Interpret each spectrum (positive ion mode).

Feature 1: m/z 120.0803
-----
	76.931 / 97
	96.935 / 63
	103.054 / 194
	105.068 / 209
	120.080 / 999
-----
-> Composition C8H10N+; not identified further. A better scan would help confirm this. Retention time: 9.9 min.

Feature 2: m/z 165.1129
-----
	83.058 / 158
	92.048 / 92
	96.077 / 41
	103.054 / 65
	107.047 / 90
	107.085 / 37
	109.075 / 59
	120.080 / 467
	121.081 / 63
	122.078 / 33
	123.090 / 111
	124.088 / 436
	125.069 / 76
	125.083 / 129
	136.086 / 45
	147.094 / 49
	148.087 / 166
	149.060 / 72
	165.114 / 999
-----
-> Composition C8H13N4+; not identified further. Retention time: 9.9 min.

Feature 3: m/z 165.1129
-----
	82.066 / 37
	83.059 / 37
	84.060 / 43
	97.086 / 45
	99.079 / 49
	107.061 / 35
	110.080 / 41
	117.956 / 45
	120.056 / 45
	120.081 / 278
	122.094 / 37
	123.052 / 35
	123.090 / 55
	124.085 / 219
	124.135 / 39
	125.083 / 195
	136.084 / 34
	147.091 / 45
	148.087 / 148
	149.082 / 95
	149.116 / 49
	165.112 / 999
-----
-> Composition C8H13N4+; not identified further. A better scan would help confirm this. Retention time: 10.0 min.

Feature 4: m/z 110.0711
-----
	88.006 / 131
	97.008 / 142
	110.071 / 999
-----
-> Tentative composition C5H8N3+. A better scan would help confirm this. Retention time: 10.0 min.

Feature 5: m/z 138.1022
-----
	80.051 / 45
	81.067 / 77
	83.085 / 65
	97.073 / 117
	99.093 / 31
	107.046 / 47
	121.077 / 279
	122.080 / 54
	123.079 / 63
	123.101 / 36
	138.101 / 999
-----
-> Composition C7H12N3+; not identified further. Retention time: 10.0 min.

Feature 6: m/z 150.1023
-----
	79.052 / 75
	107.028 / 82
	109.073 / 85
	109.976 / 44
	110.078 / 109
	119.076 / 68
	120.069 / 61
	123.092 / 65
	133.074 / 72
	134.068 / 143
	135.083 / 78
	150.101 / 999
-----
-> Tentative composition C8H12N3+. Retention time: 10.0 min.

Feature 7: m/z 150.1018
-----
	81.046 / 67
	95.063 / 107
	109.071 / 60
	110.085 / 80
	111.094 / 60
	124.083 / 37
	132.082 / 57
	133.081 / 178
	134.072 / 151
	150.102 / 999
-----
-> Composition C8H12N3+; not identified further. A better scan would help confirm this. Retention time: 10.0 min.

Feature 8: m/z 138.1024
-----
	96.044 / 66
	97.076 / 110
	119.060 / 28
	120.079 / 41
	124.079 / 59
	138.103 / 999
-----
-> Composition C7H12N3+; not identified further. Retention time: 10.0 min.

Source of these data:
Organism listed for the study: Homo sapiens
Acquired on: maXis
Strain: Staphylococcus epidermidis NIHLM015
Extract: SPE, 100% methanol elution
Setting: aerobic
Medium: brain heart infusion broth
Method: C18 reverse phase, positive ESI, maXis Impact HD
Material: culture supernatant
Dataset: HMP cultures full set
